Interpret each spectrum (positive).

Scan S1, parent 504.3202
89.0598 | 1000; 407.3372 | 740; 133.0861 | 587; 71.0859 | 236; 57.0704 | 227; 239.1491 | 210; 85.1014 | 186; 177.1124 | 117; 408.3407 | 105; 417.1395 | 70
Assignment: [M+NH4]+ of C22H46O9S; probably C12-alkyl-5-ethoxy-sulfate, CCCCCCCCCCCCOCCOCCOCCOCCOCCOS(=O)(=O)O or a near isomer. Estimated probability 0.73. tR 4.6 min.
Candidates for C22H46O9S [M+NH4]+, with the chance of each: C12-alkyl-5-ethoxy-sulfate, CCCCCCCCCCCCOCCOCCOCCOCCOCCOS(=O)(=O)O (0.73); other (0.27)
Fragment ions: 57.0704 C4H9+; 71.0859 C5H11+; 85.1014 C6H13+; 89.0598 C4H9O2+; 133.0861 C6H13O3+; 177.1124 C8H17O4+; 239.1491 C10H23O6+; 407.3372 C22H47O6+ (H3NO3S lost)

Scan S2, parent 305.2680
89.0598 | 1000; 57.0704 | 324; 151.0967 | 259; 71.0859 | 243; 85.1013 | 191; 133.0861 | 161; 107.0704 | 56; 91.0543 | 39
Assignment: [M+H]+ of C17H36O4; probably 2-[2-(2-undecoxyethoxy)ethoxy]ethanol, CCCCCCCCCCCOCCOCCOCCO or a near isomer. Estimated probability 0.71. tR 4.7 min.
Candidates for C17H36O4 [M+H]+, with the chance of each: 2-[2-(2-undecoxyethoxy)ethoxy]ethanol, CCCCCCCCCCCOCCOCCOCCO (0.71); 2-[2-[2-(2-methyldecoxy)ethoxy]ethoxy]ethanol, CCCCCCCCC(C)COCCOCCOCCO (0.04); other (0.25)
Fragment ions: 57.0704 C4H9+; 71.0859 C5H11+; 85.1013 C6H13+; 107.0704 C4H11O3+; 151.0967 C6H15O4+

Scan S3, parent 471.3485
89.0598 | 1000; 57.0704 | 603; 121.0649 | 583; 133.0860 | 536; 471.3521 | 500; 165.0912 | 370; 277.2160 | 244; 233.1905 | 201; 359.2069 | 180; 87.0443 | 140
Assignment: Low-mass fragments fit 133.0860 C6H13O3+, 121.0649 C8H9O+, 89.0598 C4H9O2+, 87.0443 C4H7O2+, 57.0704 C4H9+. Possible markers: 133.0860 (polyethylene glycol unit), 89.0598 (polyethylene glycol unit). tR 4.5 min.

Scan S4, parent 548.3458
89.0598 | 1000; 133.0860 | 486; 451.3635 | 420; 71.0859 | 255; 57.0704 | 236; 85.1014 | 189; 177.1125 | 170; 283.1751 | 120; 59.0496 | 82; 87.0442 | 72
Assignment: Tentatively CCCCCCCCCCCCOCCOCCOCCOCCOCCOCCOS(=O)(=O)O or a related isomer (C24H50O10S, [M+NH4]+). Estimated probability 0.58. tR 4.6 min.
Candidates for C24H50O10S [M+NH4]+, with the chance of each: CCCCCCCCCCCCOCCOCCOCCOCCOCCOCCOS(=O)(=O)O (0.58); other (0.42)
Fragment ions: 57.0704 C4H9+; 59.0496 C3H7O+; 71.0859 C5H11+; 85.1014 C6H13+; 87.0442 C4H7O2+; 89.0598 C4H9O2+; 133.0860 C6H13O3+; 177.1125 C8H17O4+; 283.1751 C12H27O7+; 451.3635 C24H51O7+ (H3NO3S lost)

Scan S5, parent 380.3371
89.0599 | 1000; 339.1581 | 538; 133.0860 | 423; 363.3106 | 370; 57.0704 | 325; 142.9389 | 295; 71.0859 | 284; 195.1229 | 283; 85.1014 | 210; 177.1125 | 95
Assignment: [M+NH4]+ of C20H42O5; probably 3,6,9,12-Tetraoxatetracosan-1-ol, CCCCCCCCCCCCOCCOCCOCCOCCO or a near isomer. Class: Organooxygen compounds. Estimated probability 0.81. tR 4.5 min.
Candidates for C20H42O5 [M+NH4]+, with the chance of each: 3,6,9,12-Tetraoxatetracosan-1-ol, CCCCCCCCCCCCOCCOCCOCCOCCO (0.81); other (0.19)
Fragment ions: 57.0704 C4H9+; 71.0859 C5H11+; 85.1014 C6H13+; 195.1229 C8H19O5+; 363.3106 C20H43O5+ (NH3 lost)

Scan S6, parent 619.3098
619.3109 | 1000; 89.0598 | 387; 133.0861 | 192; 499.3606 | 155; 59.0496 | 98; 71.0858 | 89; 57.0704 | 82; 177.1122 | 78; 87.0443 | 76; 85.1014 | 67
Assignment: Low-mass fragments fit 133.0861 C6H13O3+, 89.0598 C4H9O2+, 87.0443 C4H7O2+, 85.1014 C6H13+, 71.0858 C5H11+, 59.0496 C3H7O+, 57.0704 C4H9+. Possible markers: 133.0861 (polyethylene glycol unit), 89.0598 (polyethylene glycol unit). tR 4.6 min.

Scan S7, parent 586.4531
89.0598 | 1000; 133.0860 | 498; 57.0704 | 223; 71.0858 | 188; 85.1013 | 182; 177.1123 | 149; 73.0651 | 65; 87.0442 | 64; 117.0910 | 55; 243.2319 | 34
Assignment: Tentatively CCCCCCCCCCCOCCOCCOCCOCCOCCOCCOCCOCCOCCO or a related isomer (C29H60O10, [M+NH4]+). Estimated probability 0.62. tR 4.6 min.
Candidates for C29H60O10 [M+NH4]+, with the chance of each: CCCCCCCCCCCOCCOCCOCCOCCOCCOCCOCCOCCOCCO (0.62); other (0.38)
Fragment ions: 57.0704 C4H9+; 71.0858 C5H11+; 73.0651 C4H9O+; 85.1013 C6H13+; 87.0442 C4H7O2+; 89.0598 C4H9O2+; 117.0910 C6H13O2+; 133.0860 C6H13O3+; 177.1123 C8H17O4+

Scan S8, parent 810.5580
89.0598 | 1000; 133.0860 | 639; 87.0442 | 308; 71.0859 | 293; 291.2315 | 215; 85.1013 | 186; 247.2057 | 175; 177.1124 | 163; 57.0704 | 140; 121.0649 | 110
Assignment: Tentatively CCCCCCCCCc1ccc(OCCOCCOCCOCCOCCOCCOCCOCCOCCOCCOCCOCCOCCO)cc1 or a related isomer (C41H76O14, [M+NH4]+). Estimated probability 0.52. tR 4.7 min.
Candidates for C41H76O14 [M+NH4]+, with the chance of each: CCCCCCCCCc1ccc(OCCOCCOCCOCCOCCOCCOCCOCCOCCOCCOCCOCCOCCO)cc1 (0.23); CCCCCCC(C)(C)c1ccc(OCCOCCOCCOCCOCCOCCOCCOCCOCCOCCOCCOCCOCCO)cc1 (0.05); CCC(C)CCC(CC)c1ccc(OCCOCCOCCOCCOCCOCCOCCOCCOCCOCCOCCOCCOCCO)cc1 (0.05); CCCCCC(C)(CC)c1ccc(OCCOCCOCCOCCOCCOCCOCCOCCOCCOCCOCCOCCOCCO)cc1 (0.03); other (0.64)
Fragment ions: 57.0704 C4H9+; 71.0859 C5H11+; 85.1013 C6H13+; 87.0442 C4H7O2+; 89.0598 C4H9O2+; 121.0649 C8H9O+; 133.0860 C6H13O3+; 177.1124 C8H17O4+; 247.2057 C17H27O+; 291.2315 C19H31O2+

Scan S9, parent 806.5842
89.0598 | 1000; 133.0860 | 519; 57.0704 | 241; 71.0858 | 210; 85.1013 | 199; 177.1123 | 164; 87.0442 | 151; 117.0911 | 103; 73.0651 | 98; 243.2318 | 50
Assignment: Tentatively CCCCCCCCCCCOCCOCCOCCOCCOCCOCCOCCOCCOCCOCCOCCOCCOCCOCCO or a related isomer (C39H80O15, [M+NH4]+). Estimated probability 0.52. tR 4.6 min.
Candidates for C39H80O15 [M+NH4]+, with the chance of each: CCCCCCCCCCCOCCOCCOCCOCCOCCOCCOCCOCCOCCOCCOCCOCCOCCOCCO (0.38); other (0.62)
Fragment ions: 57.0704 C4H9+; 71.0858 C5H11+; 73.0651 C4H9O+; 85.1013 C6H13+; 87.0442 C4H7O2+; 89.0598 C4H9O2+; 117.0911 C6H13O2+; 133.0860 C6H13O3+; 177.1123 C8H17O4+; 243.2318 C15H31O2+

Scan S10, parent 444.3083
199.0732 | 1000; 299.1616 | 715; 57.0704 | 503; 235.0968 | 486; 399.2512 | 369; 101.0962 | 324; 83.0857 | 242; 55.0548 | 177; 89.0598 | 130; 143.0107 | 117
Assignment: Likely formula C20H43O7P ([M+NH4]+, ion C20H47NO7P+). Estimated probability 0.85. tR 4.6 min.
Fragment ions: 55.0548 C4H7+; 57.0704 C4H9+; 83.0857 C6H11+; 89.0598 C4H9O2+; 101.0962 C6H13O+; 143.0107 C2H8O5P+; 199.0732 C6H16O5P+; 299.1616 C12H28O6P+; 399.2512 C18H40O7P+ (C2H7N lost)

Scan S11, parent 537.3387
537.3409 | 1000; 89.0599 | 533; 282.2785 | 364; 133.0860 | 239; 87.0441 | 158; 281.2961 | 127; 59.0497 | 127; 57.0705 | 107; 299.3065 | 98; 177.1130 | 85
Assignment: Ion formula probably C28H50NaO8+. This scan alone may not settle the call. Estimated probability 0.69. tR 4.5 min.
Fragment ions: 57.0705 C4H9+; 59.0497 C3H7O+; 87.0441 C4H7O2+; 537.3409 C28H50NaO8+ precursor

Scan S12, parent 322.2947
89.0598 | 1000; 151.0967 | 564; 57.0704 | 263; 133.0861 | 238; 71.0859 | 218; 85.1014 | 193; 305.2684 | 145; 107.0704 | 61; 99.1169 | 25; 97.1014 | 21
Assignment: [M+NH4]+ of C17H36O4; probably 2-[2-(2-undecoxyethoxy)ethoxy]ethanol, CCCCCCCCCCCOCCOCCOCCO or a near isomer. Class: Organooxygen compounds. Estimated probability 0.72. tR 4.7 min.
Candidates for C17H36O4 [M+NH4]+, with the chance of each: 2-[2-(2-undecoxyethoxy)ethoxy]ethanol, CCCCCCCCCCCOCCOCCOCCO (0.72); other (0.28)
Fragment ions: 57.0704 C4H9+; 71.0859 C5H11+; 85.1014 C6H13+; 107.0704 C4H11O3+; 151.0967 C6H15O4+; 305.2684 C17H37O4+ (NH3 lost)

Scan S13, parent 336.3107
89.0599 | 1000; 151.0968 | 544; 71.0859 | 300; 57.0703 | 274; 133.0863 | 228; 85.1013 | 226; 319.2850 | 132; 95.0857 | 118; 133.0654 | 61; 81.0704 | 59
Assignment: [M+NH4]+ of C18H38O4; probably Triethylene Glycol Monododecyl Ether, CCCCCCCCCCCCOCCOCCOCCO or a near isomer. Estimated probability 0.77. tR 4.5 min.
Candidates for C18H38O4 [M+NH4]+, with the chance of each: Triethylene Glycol Monododecyl Ether, CCCCCCCCCCCCOCCOCCOCCO (0.77); 2-[2-[2-(10-methylundecoxy)ethoxy]ethoxy]ethanol, CC(C)CCCCCCCCCOCCOCCOCCO (0.03); other (0.20)
Fragment ions: 57.0703 C4H9+; 71.0859 C5H11+; 81.0704 C6H9+; 85.1013 C6H13+; 95.0857 C7H11+; 151.0968 C6H15O4+; 319.2850 C18H39O4+ (NH3 lost)

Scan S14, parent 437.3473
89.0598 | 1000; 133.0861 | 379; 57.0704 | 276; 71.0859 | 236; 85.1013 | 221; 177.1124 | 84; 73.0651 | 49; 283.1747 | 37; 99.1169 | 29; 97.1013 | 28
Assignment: Tentatively CCCCCCCCCCCOCCOCCOCCOCCOCCOCCO or a related isomer (C23H48O7, [M+H]+). Estimated probability 0.60. tR 4.6 min.
Candidates for C23H48O7 [M+H]+, with the chance of each: CCCCCCCCCCCOCCOCCOCCOCCOCCOCCO (0.60); other (0.40)
Fragment ions: 57.0704 C4H9+; 71.0859 C5H11+; 73.0651 C4H9O+; 85.1013 C6H13+; 89.0598 C4H9O2+; 133.0861 C6H13O3+; 177.1124 C8H17O4+

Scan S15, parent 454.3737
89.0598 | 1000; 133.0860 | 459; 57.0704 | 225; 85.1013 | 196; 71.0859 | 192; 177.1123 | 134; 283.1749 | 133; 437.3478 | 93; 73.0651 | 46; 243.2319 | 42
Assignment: Tentatively CCCCCCCCCCCOCCOCCOCCOCCOCCOCCO or a related isomer (C23H48O7, [M+NH4]+). Estimated probability 0.67. tR 4.6 min.
Candidates for C23H48O7 [M+NH4]+, with the chance of each: CCCCCCCCCCCOCCOCCOCCOCCOCCOCCO (0.67); other (0.33)
Fragment ions: 57.0704 C4H9+; 71.0859 C5H11+; 73.0651 C4H9O+; 85.1013 C6H13+; 89.0598 C4H9O2+; 133.0860 C6H13O3+; 177.1123 C8H17O4+; 243.2319 C15H31O2+; 283.1749 C12H27O7+; 437.3478 C23H49O7+ (NH3 lost)

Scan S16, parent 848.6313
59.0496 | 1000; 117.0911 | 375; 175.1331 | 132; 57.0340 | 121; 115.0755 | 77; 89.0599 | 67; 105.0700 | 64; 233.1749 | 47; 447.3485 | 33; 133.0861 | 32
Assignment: [M+NH4]+ of C42H86O15, probably CC(O)COC(C)COC(C)COC(C)COC(C)COC(C)COC(C)COC(C)COC(C)COC(C)COC(C)COC(C)COC(C)COC(C)CO. Estimated probability 0.78. tR 4.5 min.
Candidates for C42H86O15 [M+NH4]+, with the chance of each: CC(O)COC(C)COC(C)COC(C)COC(C)COC(C)COC(C)COC(C)COC(C)COC(C)COC(C)COC(C)COC(C)COC(C)CO (0.78); other (0.22)
Fragment ions: 57.0340 C3H5O+; 59.0496 C3H7O+; 89.0599 C4H9O2+ from *COC(C)CO; 105.0700 C8H9+; 115.0755 C6H11O2+; 117.0911 C6H13O2+; 175.1331 C9H19O3+; 233.1749 C12H25O4+

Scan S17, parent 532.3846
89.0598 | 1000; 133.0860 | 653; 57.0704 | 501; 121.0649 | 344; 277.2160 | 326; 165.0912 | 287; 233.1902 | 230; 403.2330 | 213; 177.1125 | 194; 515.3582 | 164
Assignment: [M+NH4]+ of C28H50O8, probably CC(C)(C)CC(C)(C)c1ccc(OCCOCCOCCOCCOCCOCCOCCO)cc1. Class: Benzene and substituted derivatives. Estimated probability 0.77. tR 4.5 min.
Candidates for C28H50O8 [M+NH4]+, with the chance of each: CC(C)(C)CC(C)(C)c1ccc(OCCOCCOCCOCCOCCOCCOCCO)cc1 (0.77); other (0.23)
Fragment ions: 57.0704 C4H9+ from *C(C)(C)C; 121.0649 C8H9O+; 165.0912 C10H13O2+; 233.1902 C16H25O+ from *CCOc1ccc(C(C)(C)CC(C)(C)C)cc1; 277.2160 C18H29O2+ from *CCOCCOc1ccc(C(C)(C)CC(C)(C)C)cc1; 403.2330 C20H35O8+ from *c1ccc(OCCOCCOCCOCCOCCOCCOCCO)cc1; 515.3582 C28H51O8+ (NH3 lost)

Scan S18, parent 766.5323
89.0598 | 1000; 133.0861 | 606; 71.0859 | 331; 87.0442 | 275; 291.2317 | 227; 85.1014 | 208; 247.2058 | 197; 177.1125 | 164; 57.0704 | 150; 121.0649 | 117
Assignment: Tentatively CCCCCCCCCc1ccc(OCCOCCOCCOCCOCCOCCOCCOCCOCCOCCOCCOCCO)cc1 or a related isomer (C39H72O13, [M+NH4]+). Estimated probability 0.52. tR 4.7 min.
Candidates for C39H72O13 [M+NH4]+, with the chance of each: CCCCCCCCCc1ccc(OCCOCCOCCOCCOCCOCCOCCOCCOCCOCCOCCOCCO)cc1 (0.33); CCCCCCC(C)(C)c1ccc(OCCOCCOCCOCCOCCOCCOCCOCCOCCOCCOCCOCCO)cc1 (0.04); other (0.63)
Fragment ions: 57.0704 C4H9+; 71.0859 C5H11+; 85.1014 C6H13+; 87.0442 C4H7O2+; 89.0598 C4H9O2+; 121.0649 C8H9O+; 133.0861 C6H13O3+; 177.1125 C8H17O4+; 247.2058 C17H27O+; 291.2317 C19H31O2+

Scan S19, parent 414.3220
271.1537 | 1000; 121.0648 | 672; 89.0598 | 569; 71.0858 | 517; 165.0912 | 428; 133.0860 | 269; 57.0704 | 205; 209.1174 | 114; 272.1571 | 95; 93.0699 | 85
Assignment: Tentatively nonoxynol 4, CCCCCCCCCc1ccc(OCCOCCOCCOCCO)cc1 or a related isomer (C23H40O5, [M+NH4]+). Estimated probability 0.51. tR 4.7 min.
Candidates for C23H40O5 [M+NH4]+, with the chance of each: CCCCCCC(C)(C)c1ccc(OCCOCCOCCOCCO)cc1 (0.30); nonoxynol 4, CCCCCCCCCc1ccc(OCCOCCOCCOCCO)cc1 (0.15); other (0.55)
Fragment ions: 57.0704 C4H9+; 71.0858 C5H11+; 93.0699 C7H9+; 121.0648 C8H9O+; 165.0912 C10H13O2+; 209.1174 C12H17O3+; 271.1537 C14H23O5+

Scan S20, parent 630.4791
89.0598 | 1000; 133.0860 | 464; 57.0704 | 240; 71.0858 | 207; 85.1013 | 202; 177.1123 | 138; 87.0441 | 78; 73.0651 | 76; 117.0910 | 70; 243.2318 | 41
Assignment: Tentatively CCCCCCCCCCCOCCOCCOCCOCCOCCOCCOCCOCCOCCOCCO or a related isomer (C31H64O11, [M+NH4]+). Class: Organooxygen compounds. Estimated probability 0.61. tR 4.6 min.
Candidates for C31H64O11 [M+NH4]+, with the chance of each: CCCCCCCCCCCOCCOCCOCCOCCOCCOCCOCCOCCOCCOCCO (0.61); other (0.39)
Fragment ions: 57.0704 C4H9+; 71.0858 C5H11+; 73.0651 C4H9O+; 85.1013 C6H13+; 87.0441 C4H7O2+; 89.0598 C4H9O2+; 117.0910 C6H13O2+; 133.0860 C6H13O3+; 177.1123 C8H17O4+; 243.2318 C15H31O2+

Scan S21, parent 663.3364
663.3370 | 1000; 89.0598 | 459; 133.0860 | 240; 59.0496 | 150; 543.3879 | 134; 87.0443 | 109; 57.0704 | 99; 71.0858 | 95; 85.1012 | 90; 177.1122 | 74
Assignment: Candidate ion formulas, none certain: C35H51O12+ 0.58. If right, neutral C35H50O12, [M+H]+. If C35H51O12+: main product ions: 177.1122 C8H17O4+, 133.0860 C6H13O3+, 89.0598 C4H9O2+, 87.0443 C4H7O2+, 85.1012 C6H13+, 71.0858 C5H11+, 59.0496 C3H7O+, 57.0704 C4H9+. tR 4.7 min.

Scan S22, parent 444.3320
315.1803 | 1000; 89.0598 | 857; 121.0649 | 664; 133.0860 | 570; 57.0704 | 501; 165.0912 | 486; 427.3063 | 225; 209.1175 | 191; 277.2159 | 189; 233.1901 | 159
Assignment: [M+NH4]+ of C24H42O6, probably CC(C)(C)CC(C)(C)c1ccc(OCCOCCOCCOCCOCCO)cc1. Estimated probability 0.77. tR 4.5 min.
Candidates for C24H42O6 [M+NH4]+, with the chance of each: CC(C)(C)CC(C)(C)c1ccc(OCCOCCOCCOCCOCCO)cc1 (0.77); other (0.23)
Fragment ions: 57.0704 C4H9+ from *C(C)(C)C; 121.0649 C8H9O+; 165.0912 C10H13O2+; 209.1175 C12H17O3+; 233.1901 C16H25O+ from *CCOc1ccc(C(C)(C)CC(C)(C)C)cc1; 315.1803 C16H27O6+ from *c1ccc(OCCOCCOCCOCCOCCO)cc1; 427.3063 C24H43O6+ (NH3 lost)

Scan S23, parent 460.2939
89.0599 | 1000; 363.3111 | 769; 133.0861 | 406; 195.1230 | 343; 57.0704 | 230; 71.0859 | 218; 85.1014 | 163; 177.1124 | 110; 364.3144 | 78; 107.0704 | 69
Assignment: Tentatively CCCCCCCCCCCCOCCOCCOCCOCCOS(=O)(=O)O or a related isomer (C20H42O8S, [M+NH4]+). Class: Organic sulfuric acids and derivatives. Estimated probability 0.56. tR 4.5 min.
Candidates for C20H42O8S [M+NH4]+, with the chance of each: CCCCCCCCCCCCOCCOCCOCCOCCOS(=O)(=O)O (0.56); other (0.44)
Fragment ions: 57.0704 C4H9+; 71.0859 C5H11+; 85.1014 C6H13+; 89.0599 C4H9O2+; 107.0704 C4H11O3+; 133.0861 C6H13O3+; 177.1124 C8H17O4+; 195.1230 C8H19O5+; 363.3111 C20H43O5+ (H3NO3S lost)

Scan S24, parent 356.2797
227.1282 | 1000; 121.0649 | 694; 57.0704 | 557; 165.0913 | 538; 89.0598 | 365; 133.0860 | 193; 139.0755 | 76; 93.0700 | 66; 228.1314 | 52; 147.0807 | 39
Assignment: [M+NH4]+ of C20H34O4, probably CC(C)(C)CC(C)(C)c1ccc(OCCOCCOCCO)cc1. Class: Benzene and substituted derivatives. Estimated probability 0.73. tR 4.5 min.
Candidates for C20H34O4 [M+NH4]+, with the chance of each: CC(C)(C)CC(C)(C)c1ccc(OCCOCCOCCO)cc1 (0.73); other (0.27)
Fragment ions: 57.0704 C4H9+ from *C(C)(C)C; 93.0700 C7H9+; 121.0649 C8H9O+; 139.0755 C8H11O2+; 165.0913 C10H13O2+; 227.1282 C12H19O4+ from *c1ccc(OCCOCCOCCO)cc1

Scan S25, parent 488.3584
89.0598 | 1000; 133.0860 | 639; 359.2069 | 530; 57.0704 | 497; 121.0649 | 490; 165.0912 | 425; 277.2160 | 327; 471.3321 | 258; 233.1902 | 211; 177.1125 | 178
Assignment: [M+NH4]+ of C26H46O7, probably CC(C)(C)CC(C)(C)c1ccc(OCCOCCOCCOCCOCCOCCO)cc1. Estimated probability 0.78. tR 4.5 min.
Candidates for C26H46O7 [M+NH4]+, with the chance of each: CC(C)(C)CC(C)(C)c1ccc(OCCOCCOCCOCCOCCOCCO)cc1 (0.78); other (0.22)
Fragment ions: 57.0704 C4H9+ from *C(C)(C)C; 121.0649 C8H9O+; 165.0912 C10H13O2+; 233.1902 C16H25O+ from *CCOc1ccc(C(C)(C)CC(C)(C)C)cc1; 359.2069 C18H31O7+ from *c1ccc(OCCOCCOCCOCCOCCOCCO)cc1; 471.3321 C26H47O7+ (NH3 lost)

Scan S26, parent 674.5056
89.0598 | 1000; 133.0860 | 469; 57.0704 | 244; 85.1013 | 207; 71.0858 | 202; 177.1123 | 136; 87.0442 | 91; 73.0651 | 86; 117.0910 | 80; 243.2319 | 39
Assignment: Tentatively CCCCCCCCCCCOCCOCCOCCOCCOCCOCCOCCOCCOCCOCCOCCO or a related isomer (C33H68O12, [M+NH4]+). Class: Organooxygen compounds. Estimated probability 0.60. tR 4.6 min.
Candidates for C33H68O12 [M+NH4]+, with the chance of each: CCCCCCCCCCCOCCOCCOCCOCCOCCOCCOCCOCCOCCOCCOCCO (0.60); other (0.40)
Fragment ions: 57.0704 C4H9+; 71.0858 C5H11+; 73.0651 C4H9O+; 85.1013 C6H13+; 87.0442 C4H7O2+; 89.0598 C4H9O2+; 117.0910 C6H13O2+; 133.0860 C6H13O3+; 177.1123 C8H17O4+

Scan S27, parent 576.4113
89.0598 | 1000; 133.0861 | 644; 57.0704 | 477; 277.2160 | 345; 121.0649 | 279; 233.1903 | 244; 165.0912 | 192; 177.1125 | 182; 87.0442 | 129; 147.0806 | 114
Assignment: Tentatively Anapoe-X-114, CC(C)(C)CC(C)(C)c1ccc(OCCOCCOCCOCCOCCOCCOCCOCCO)cc1 (C30H54O9, [M+NH4]+). Estimated probability 0.54. tR 4.5 min.
Candidates for C30H54O9 [M+NH4]+, with the chance of each: Anapoe-X-114, CC(C)(C)CC(C)(C)c1ccc(OCCOCCOCCOCCOCCOCCOCCOCCO)cc1 (0.54); CCCCCCCCc1ccc(OCCOCCOCCOCCOCCOCCOCCOCCO)cc1 (0.11); other (0.35)
Fragment ions: 57.0704 C4H9+; 87.0442 C4H7O2+; 89.0598 C4H9O2+; 121.0649 C8H9O+; 133.0861 C6H13O3+; 147.0806 C10H11O+; 165.0912 C10H13O2+; 177.1125 C8H17O4+; 233.1903 C16H25O+; 277.2160 C18H29O2+

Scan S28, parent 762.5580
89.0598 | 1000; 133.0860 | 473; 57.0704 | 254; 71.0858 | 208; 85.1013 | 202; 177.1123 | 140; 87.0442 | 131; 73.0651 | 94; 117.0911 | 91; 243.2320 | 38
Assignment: Likely formula C37H76O14 ([M+NH4]+, ion C37H80NO14+). Estimated probability 0.88. tR 4.6 min.
Candidates for C37H76O14 [M+NH4]+, with the chance of each: CCCCCCCCCCCOCCOCCOCCOCCOCCOCCOCCOCCOCCOCCOCCOCCOCCO (0.46); other (0.54)
Fragment ions: 57.0704 C4H9+; 71.0858 C5H11+; 73.0651 C4H9O+; 85.1013 C6H13+; 87.0442 C4H7O2+; 89.0598 C4H9O2+; 117.0911 C6H13O2+; 133.0860 C6H13O3+; 177.1123 C8H17O4+

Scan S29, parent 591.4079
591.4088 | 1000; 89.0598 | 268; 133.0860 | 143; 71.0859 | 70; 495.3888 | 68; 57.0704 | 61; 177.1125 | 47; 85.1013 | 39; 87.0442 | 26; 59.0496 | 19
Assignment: Tentatively CCCCCCCCCCCOCCOCCOCCOCCOCCOCCOCCOCCOCCO or a related isomer (C29H60O10, [M+Na]+). Another ion of the same compound would help confirm this. Estimated probability 0.56. tR 4.6 min.
Fragment ions: 57.0704 C4H9+; 59.0496 C3H7O+; 71.0859 C5H11+; 85.1013 C6H13+; 87.0442 C4H7O2+; 89.0598 C4H9O2+; 133.0860 C6H13O3+; 177.1125 C8H17O4+; 495.3888 C26H55O8+ (C3H5NaO2 lost); 591.4088 C29H60NaO10+ precursor

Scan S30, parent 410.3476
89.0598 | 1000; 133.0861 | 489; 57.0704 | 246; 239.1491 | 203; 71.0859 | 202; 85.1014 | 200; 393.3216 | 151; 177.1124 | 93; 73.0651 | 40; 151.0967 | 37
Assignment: Tentatively 2-[2-[2-[2-(2-undecoxyethoxy)ethoxy]ethoxy]ethoxy]ethanol, CCCCCCCCCCCOCCOCCOCCOCCOCCO or a related isomer (C21H44O6, [M+NH4]+). Class: Organooxygen compounds. Estimated probability 0.57. tR 4.6 min.
Candidates for C21H44O6 [M+NH4]+, with the chance of each: 2-[2-[2-[2-(2-undecoxyethoxy)ethoxy]ethoxy]ethoxy]ethanol, CCCCCCCCCCCOCCOCCOCCOCCOCCO (0.57); CC(C)CCCCCCCCOCCOCCOCCOCCOCCO (0.06); CCCCCCCC(C)CCOCCOCCOCCOCCOCCO (0.05); CCC(C)CCCCCCCOCCOCCOCCOCCOCCO (0.05); other (0.27)
Fragment ions: 57.0704 C4H9+; 71.0859 C5H11+; 85.1014 C6H13+; 239.1491 C10H23O6+; 393.3216 C21H45O6+ (NH3 lost)

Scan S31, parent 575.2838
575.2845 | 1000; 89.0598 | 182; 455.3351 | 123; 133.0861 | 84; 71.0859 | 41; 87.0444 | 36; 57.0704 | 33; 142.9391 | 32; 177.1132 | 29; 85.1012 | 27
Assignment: Low-mass fragments fit 133.0861 C6H13O3+, 89.0598 C4H9O2+, 87.0444 C4H7O2+, 85.1012 C6H13+, 71.0859 C5H11+, 57.0704 C4H9+. Possible markers: 133.0861 (polyethylene glycol unit), 89.0598 (polyethylene glycol unit). tR 4.6 min.

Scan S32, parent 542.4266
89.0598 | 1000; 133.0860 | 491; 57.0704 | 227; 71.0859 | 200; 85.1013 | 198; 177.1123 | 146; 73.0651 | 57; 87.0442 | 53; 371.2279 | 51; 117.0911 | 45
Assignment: Tentatively CCCCCCCCCCCOCCOCCOCCOCCOCCOCCOCCOCCO or a related isomer (C27H56O9, [M+NH4]+). Estimated probability 0.61. tR 4.6 min.
Candidates for C27H56O9 [M+NH4]+, with the chance of each: CCCCCCCCCCCOCCOCCOCCOCCOCCOCCOCCOCCO (0.61); other (0.39)
Fragment ions: 57.0704 C4H9+; 71.0859 C5H11+; 73.0651 C4H9O+; 85.1013 C6H13+; 87.0442 C4H7O2+; 89.0598 C4H9O2+; 117.0911 C6H13O2+; 133.0860 C6H13O3+; 177.1123 C8H17O4+; 371.2279 C16H35O9+

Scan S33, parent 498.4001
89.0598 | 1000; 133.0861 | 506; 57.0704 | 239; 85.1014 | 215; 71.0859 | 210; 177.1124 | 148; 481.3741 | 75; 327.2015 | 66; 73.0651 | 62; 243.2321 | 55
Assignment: Tentatively CCCCCCCCCCCOCCOCCOCCOCCOCCOCCOCCO or a related isomer (C25H52O8, [M+NH4]+). Class: Organooxygen compounds. Estimated probability 0.54. tR 4.6 min.
Candidates for C25H52O8 [M+NH4]+, with the chance of each: CCCCCCCCCCCOCCOCCOCCOCCOCCOCCOCCO (0.54); other (0.46)
Fragment ions: 57.0704 C4H9+; 71.0859 C5H11+; 73.0651 C4H9O+; 85.1014 C6H13+; 89.0598 C4H9O2+; 133.0861 C6H13O3+; 177.1124 C8H17O4+; 243.2321 C15H31O2+; 327.2015 C14H31O8+; 481.3741 C25H53O8+ (NH3 lost)

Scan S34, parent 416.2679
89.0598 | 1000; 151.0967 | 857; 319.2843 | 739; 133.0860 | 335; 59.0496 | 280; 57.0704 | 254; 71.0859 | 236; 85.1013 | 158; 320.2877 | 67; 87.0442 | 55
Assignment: Tentatively 2-[2-(2-dodecoxyethoxy)ethoxy]ethyl hydrogen sulfate, CCCCCCCCCCCCOCCOCCOCCOS(=O)(=O)O or a related isomer (C18H38O7S, [M+NH4]+). Estimated probability 0.69. tR 4.5 min.
Candidates for C18H38O7S [M+NH4]+, with the chance of each: 2-[2-(2-dodecoxyethoxy)ethoxy]ethyl hydrogen sulfate, CCCCCCCCCCCCOCCOCCOCCOS(=O)(=O)O (0.69); other (0.31)
Fragment ions: 57.0704 C4H9+; 59.0496 C3H7O+; 71.0859 C5H11+; 85.1013 C6H13+; 87.0442 C4H7O2+; 89.0598 C4H9O2+; 133.0860 C6H13O3+; 151.0967 C6H15O4+; 319.2843 C18H39O4+ (H3NO3S lost)

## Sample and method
Source given for the study: environmental samples
Instrument: Q Exactive
Preparation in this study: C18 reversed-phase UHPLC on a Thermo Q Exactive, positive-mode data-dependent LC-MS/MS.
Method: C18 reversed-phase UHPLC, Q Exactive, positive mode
Dataset: EMP 500 Metabolomics
Keywords: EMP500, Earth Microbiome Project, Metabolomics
